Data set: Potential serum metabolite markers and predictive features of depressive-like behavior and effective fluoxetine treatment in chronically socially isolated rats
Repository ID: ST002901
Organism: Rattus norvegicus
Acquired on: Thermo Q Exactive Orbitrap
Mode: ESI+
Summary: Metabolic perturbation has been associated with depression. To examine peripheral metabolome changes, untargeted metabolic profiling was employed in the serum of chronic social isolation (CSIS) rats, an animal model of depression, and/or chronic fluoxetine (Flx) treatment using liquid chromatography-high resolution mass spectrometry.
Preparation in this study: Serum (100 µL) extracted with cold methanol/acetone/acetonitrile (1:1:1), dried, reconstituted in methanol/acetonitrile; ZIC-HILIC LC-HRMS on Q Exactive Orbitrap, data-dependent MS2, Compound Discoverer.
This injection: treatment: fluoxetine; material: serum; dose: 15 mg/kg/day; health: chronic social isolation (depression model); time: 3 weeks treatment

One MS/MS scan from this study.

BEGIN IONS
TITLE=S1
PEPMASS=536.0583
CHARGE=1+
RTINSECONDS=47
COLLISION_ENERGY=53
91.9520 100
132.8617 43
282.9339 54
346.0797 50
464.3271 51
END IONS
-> Likely inorganic or metal-containing ion. (p = 0.65)
